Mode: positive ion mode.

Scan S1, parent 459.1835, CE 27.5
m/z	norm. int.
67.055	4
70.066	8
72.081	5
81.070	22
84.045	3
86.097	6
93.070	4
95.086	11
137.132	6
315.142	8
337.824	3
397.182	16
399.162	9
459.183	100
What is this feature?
Fragments with one fitting formula: 95.086 C7H11+, 93.070 C7H9+, 86.097 C5H12N+, 84.045 C4H6NO+, 81.070 C6H9+, 72.081 C4H10N+, 70.066 C4H8N+, 67.055 C5H7+. Commonly read as 86.097 (leucine or isoleucine immonium), 70.066 (proline immonium), though other structures fit. No confident formula. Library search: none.

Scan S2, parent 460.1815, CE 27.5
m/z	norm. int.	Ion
108.081	17	C7H10N+
136.076	20	C8H10NO+
154.086	100	C8H12NO2+
What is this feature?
Ion formula probably C20H30NO11+.

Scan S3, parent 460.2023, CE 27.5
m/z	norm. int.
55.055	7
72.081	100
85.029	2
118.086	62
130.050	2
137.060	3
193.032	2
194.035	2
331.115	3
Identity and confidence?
Fragments with one fitting formula: 118.086 C5H12NO2+, 72.081 C4H10N+. No confident formula. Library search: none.

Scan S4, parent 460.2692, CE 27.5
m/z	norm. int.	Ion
51.935	18
57.957	19
119.086	100	C9H11+
135.080	31	C9H11O+
386.317	25
Which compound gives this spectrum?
Ion formula probably C26H38NO6+.

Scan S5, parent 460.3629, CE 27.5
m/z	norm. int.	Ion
57.071	6	C4H9+
58.066	20
69.071	4
84.081	100
95.086	4	C7H11+
102.055	32
105.071	9	C8H9+
130.086	31
133.065	5	C9H9O+
135.081	9	C9H11O+
176.128	14	C8H18NO3+
222.133	18
298.175	6
460.363	51	C25H50NO6+ precursor
What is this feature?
Ion formula probably C25H50NO6+. This spectrum alone may not be enough to confirm it.

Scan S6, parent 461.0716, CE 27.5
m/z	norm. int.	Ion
68.998	8	C3HO2+
70.066	5
72.081	3
86.097	5
91.055	3
119.049	18	C8H7O+
121.029	8	C7H5O2+
139.003	37
157.013	4	C6H5O5+
185.008	2
257.044	46	C14H9O5+
285.039	100
286.044	4
308.175	2
What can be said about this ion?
Ion C21H17O12+, likely [M+H]+ of C21H16O12; structure open.

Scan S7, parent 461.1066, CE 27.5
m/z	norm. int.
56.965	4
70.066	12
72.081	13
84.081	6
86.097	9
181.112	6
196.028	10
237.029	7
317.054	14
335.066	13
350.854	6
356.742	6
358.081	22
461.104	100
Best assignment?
Fragments with one fitting formula: 86.097 C5H12N+, 84.081 C5H10N+, 72.081 C4H10N+, 70.066 C4H8N+. Commonly read as 86.097 (leucine or isoleucine immonium), 84.081 (lysine or pipecolate immonium), 70.066 (proline immonium), though other structures fit. No confident formula. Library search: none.

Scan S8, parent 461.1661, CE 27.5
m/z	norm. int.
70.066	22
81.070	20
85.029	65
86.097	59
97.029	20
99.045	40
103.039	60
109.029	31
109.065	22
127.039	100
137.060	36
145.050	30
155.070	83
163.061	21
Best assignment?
Fragments with one fitting formula: 163.061 C6H11O5+, 155.070 C8H11O3+, 127.039 C6H7O3+, 109.065 C7H9O+, 109.029 C6H5O2+, 103.039 C4H7O3+, 99.045 C5H7O2+, 97.029 C5H5O2+, 86.097 C5H12N+, 85.029 C4H5O2+, 81.070 C6H9+, 70.066 C4H8N+. Commonly read as 163.061 (hexose oxonium), 86.097 (leucine or isoleucine immonium), 70.066 (proline immonium), though other structures fit. Formula candidates: C21H25N4O8+, score 0.17. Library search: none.

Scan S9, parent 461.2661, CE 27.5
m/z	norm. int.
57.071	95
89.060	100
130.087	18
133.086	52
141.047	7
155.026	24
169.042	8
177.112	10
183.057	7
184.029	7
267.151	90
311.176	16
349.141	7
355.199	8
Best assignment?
Fragments with one fitting formula: 133.086 C6H13O3+, 130.087 C6H12NO2+, 89.060 C4H9O2+. Commonly read as 133.086 (polyethylene glycol unit), 89.060 (polyethylene glycol unit), though other structures fit. No confident formula. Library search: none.

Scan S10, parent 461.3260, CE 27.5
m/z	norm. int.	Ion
55.055	23	C4H7+
67.055	100	C5H7+
79.055	27	C6H7+
81.070	45	C6H9+
91.055	22	C7H7+
93.070	35	C7H9+
95.086	23	C7H11+
105.070	21	C8H9+
107.086	18	C8H11+
109.102	45	C8H13+
119.086	35	C9H11+
121.101	23	C9H13+
133.101	23	C10H13+
461.327	63	C28H45O5+ precursor
Annotation?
Ion formula probably C28H45O5+.

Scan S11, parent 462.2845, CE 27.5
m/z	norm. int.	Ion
55.055	15	C4H7+
67.055	21	C5H7+
69.071	19	C5H9+
79.055	23	C6H7+
81.070	71	C6H9+
91.055	21	C7H7+
93.071	15	C7H9+
95.050	33	C6H7O+
105.071	17	C8H9+
117.071	17	C9H9+
119.086	31	C9H11+
137.060	39	C8H9O2+
291.195	100
462.284	60	C26H40NO6+ precursor
Identity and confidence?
Ion C26H40NO6+, likely [M+NH4]+ of C26H36O6; structure open.

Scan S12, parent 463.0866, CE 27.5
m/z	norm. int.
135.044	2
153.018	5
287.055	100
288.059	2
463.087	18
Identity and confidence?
The ion is C21H19O12+.

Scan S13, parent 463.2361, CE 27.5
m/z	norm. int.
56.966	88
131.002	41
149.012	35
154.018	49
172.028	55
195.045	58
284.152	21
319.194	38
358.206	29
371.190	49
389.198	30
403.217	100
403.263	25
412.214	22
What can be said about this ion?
Neutral losses: C2H4O2 to 403.217. No confident formula. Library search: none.

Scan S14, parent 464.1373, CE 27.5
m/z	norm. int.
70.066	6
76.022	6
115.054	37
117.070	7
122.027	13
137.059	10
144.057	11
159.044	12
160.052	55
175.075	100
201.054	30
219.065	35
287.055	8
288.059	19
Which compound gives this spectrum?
Fragments with one fitting formula: 117.070 C9H9+, 115.054 C9H7+, 70.066 C4H8N+. No confident formula. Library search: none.

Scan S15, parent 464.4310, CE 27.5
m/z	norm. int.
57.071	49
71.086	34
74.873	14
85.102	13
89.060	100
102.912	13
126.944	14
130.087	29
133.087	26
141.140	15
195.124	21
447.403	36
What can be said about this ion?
Fragments with one fitting formula: 133.087 C6H13O3+, 89.060 C4H9O2+. Commonly read as 133.087 (polyethylene glycol unit), 89.060 (polyethylene glycol unit), though other structures fit. No confident formula. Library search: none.

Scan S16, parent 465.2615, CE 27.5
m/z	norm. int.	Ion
55.055	32	C4H7+
57.034	20	C3H5O+
57.071	18	C4H9+
67.055	15	C5H7+
69.071	57	C5H9+
71.086	18	C5H11+
81.070	22	C6H9+
83.086	31	C6H11+
97.102	24	C7H13+
98.984	71	H4O4P+
121.101	16	C9H13+
155.010	63	C3H8O5P+
311.258	100	C19H35O3+
351.128	16
Annotation?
A weak lead: LPG 16:1, C22H43O9P, [M+H-H2O]+.

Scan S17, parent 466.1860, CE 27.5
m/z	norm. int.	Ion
91.055	12	C7H7+
93.070	12	C7H9+
95.050	6	C6H7O+
103.055	6	C8H7+
107.050	20	C7H7O+
118.065	14	C8H8N+
121.065	87	C8H9O+
130.065	5	C9H8N+
132.081	5	C9H10N+
137.060	7	C8H9O2+
144.081	34	C10H10N+
238.122	8
254.119	13	C16H16NO2+
348.159	100	C22H22NO3+
Annotation?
Ion formula probably C26H28NO7+.

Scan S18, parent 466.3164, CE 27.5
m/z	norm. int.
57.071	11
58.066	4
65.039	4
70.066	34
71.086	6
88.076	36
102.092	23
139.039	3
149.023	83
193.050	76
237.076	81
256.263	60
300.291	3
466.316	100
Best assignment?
Fragments with one fitting formula: 149.023 C8H5O3+, 102.092 C5H12NO+, 88.076 C4H10NO+, 71.086 C5H11+, 70.066 C4H8N+, 65.039 C5H5+. Commonly read as 149.023 (phthalate), 70.066 (proline immonium), though other structures fit. No confident formula. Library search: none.

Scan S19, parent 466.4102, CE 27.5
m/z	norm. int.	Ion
57.034	10	C3H5O+
57.071	100	C4H9+
59.050	60	C3H7O+
70.080	12
71.086	99	C5H11+
85.102	97	C6H13+
89.060	26
108.956	12
109.017	11
117.092	17	C6H13O2+
130.086	14
131.107	19	C7H15O2+
257.248	27
Best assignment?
[M+NH4]+ of C25H52O6; a weak lead is CCCCCCCCCCCCOCC(C)OCC(C)OCC(C)OCCOCCO or something close to it. Likely class: Organooxygen compounds.
Structure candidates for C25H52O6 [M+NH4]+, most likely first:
  0.65 CCCCCCCCCCCCOCC(C)OCC(C)OCC(C)OCCOCCO
  0.03 CCCCCCCCCCOC(C)COC(C)COC(C)COC(C)COC(C)CO
  0.32 not listed

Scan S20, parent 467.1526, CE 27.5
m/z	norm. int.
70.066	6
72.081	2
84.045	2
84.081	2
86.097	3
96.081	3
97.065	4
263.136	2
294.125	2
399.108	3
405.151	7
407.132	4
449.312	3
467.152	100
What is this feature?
Neutral losses: C2H4O2 to 407.132. Fragments with one fitting formula: 97.065 C6H9O+, 96.081 C6H10N+, 86.097 C5H12N+, 84.081 C5H10N+, 72.081 C4H10N+, 70.066 C4H8N+. Commonly read as 86.097 (leucine or isoleucine immonium), 84.081 (lysine or pipecolate immonium), 70.066 (proline immonium), though other structures fit. No confident formula. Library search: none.

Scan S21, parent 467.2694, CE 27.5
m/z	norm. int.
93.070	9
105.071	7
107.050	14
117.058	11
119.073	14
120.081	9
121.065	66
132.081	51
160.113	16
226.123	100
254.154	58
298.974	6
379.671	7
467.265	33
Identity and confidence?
Formula candidates: C31H35N2O2+, score 0.86. Top candidate: [M+H]+ of C31H34N2O2. If C31H35N2O2+: fragments: 254.154 C17H20NO+, 226.123 C15H16NO+, 160.113 C11H14N+, 132.081 C9H10N+, 121.065 C8H9O+, 120.081 C8H10N+, 107.050 C7H7O+, 105.071 C8H9+, 93.070 C7H9+. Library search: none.

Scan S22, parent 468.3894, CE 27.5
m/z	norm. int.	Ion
57.071	49	C4H9+
69.070	5	C5H9+
71.086	25	C5H11+
73.065	6	C4H9O+
85.102	16	C6H13+
89.060	100
130.087	13
133.086	45
177.112	14
238.801	4
241.253	4	C16H33O+
257.246	9
283.176	12	C12H27O7+
451.362	17
What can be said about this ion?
[M+NH4]+ of C24H50O7; a weak lead is Hexaethylene glycol monododecyl ether, CCCCCCCCCCCCOCCOCCOCCOCCOCCOCCO or something close to it. Likely class: Organooxygen compounds.
Structure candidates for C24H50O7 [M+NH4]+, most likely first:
  0.56 Hexaethylene glycol monododecyl ether, CCCCCCCCCCCCOCCOCCOCCOCCOCCOCCO
  0.44 not listed

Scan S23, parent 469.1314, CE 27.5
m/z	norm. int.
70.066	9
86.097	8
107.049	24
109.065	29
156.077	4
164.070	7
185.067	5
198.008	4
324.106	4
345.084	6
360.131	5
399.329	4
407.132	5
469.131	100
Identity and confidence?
Fragments with one fitting formula: 156.077 C6H10N3O2+, 109.065 C7H9O+, 107.049 C7H7O+, 86.097 C5H12N+, 70.066 C4H8N+. Commonly read as 86.097 (leucine or isoleucine immonium), 70.066 (proline immonium), though other structures fit. No confident formula. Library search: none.

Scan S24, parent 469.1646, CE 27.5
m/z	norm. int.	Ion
91.055	35	C7H7+
107.050	48	C7H7O+
121.065	65	C8H9O+
153.055	41	C8H9O3+
169.065	34	C12H9O+
197.060	65	C13H9O2+
211.075	54	C14H11O2+
225.056	48	C14H9O3+
226.062	50
227.070	100
241.085	98
317.118	34	C21H17O3+
363.121	35
469.165	92	C29H25O6+ precursor
What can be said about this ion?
Ion C29H25O6+, likely [M+H]+ of C29H24O6; structure open. Likely class: 2-arylbenzofuran flavonoids.
Structure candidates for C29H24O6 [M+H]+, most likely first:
  0.13 COc1ccc(C=Cc2cc(O)cc3c2C(c2cc(O)cc(O)c2)C(c2ccc(O)cc2)O3)cc1
  0.04 COc1ccc(C2Oc3ccc(C=Cc4cc(O)cc(O)c4)cc3C2c2cc(O)cc(O)c2)cc1
  0.04 Cc1cc(O)cc(C2Oc3cc(C=Cc4ccc(O)cc4)cc(O)c3C2c2cc(O)cc(O)c2)c1
  0.04 COc1ccc(C2Oc3cc(O)cc(C=Cc4ccc(O)cc4)c3C2c2cc(O)cc(O)c2)cc1 (in silico)
  0.75 not listed

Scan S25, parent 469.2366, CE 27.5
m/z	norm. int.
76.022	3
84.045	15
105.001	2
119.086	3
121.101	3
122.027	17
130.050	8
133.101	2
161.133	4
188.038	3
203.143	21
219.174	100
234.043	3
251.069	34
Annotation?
Fragments with one fitting formula: 130.050 C5H8NO3+, 84.045 C4H6NO+. No confident formula. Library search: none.

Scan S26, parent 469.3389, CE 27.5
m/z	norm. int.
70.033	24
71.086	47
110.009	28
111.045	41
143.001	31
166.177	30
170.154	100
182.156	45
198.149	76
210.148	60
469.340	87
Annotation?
Fragments with one fitting formula: 111.045 C6H7O2+, 71.086 C5H11+. No confident formula. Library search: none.

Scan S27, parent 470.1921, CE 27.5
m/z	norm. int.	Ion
70.066	2
86.097	4
107.050	3
110.072	5	C5H8N3+
137.060	2
156.077	4
164.071	100	C9H10NO2+
452.180	2
470.192	4	C24H28N3O7+ precursor
Identity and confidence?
Ion formula probably C24H28N3O7+.

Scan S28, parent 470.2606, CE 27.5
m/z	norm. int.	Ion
60.045	2
70.066	100	C4H8N+
86.097	3
116.071	3
117.066	2
155.081	2
183.149	11	C10H19N2O+
211.144	3
242.114	14	C10H16N3O4+
327.202	11
355.198	6	C16H27N4O5+
Identity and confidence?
Ion formula probably C21H36N5O7+.

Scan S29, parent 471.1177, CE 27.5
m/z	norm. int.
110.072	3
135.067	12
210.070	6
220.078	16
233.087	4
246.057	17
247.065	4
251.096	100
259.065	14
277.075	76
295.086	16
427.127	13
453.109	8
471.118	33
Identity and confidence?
Neutral losses: C6H8O6 to 295.086. Fragments with one fitting formula: 135.067 C6H7N4+. Formula candidates: C18H23N4O9S+, score 0.37. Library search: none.

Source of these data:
Species named by the depositors: Marchantia polymorpha
Mass spectrometer: Q Exactive
Project: Reference metabolome of Marchantia polymorpha, several tissues, redundant spectra removed
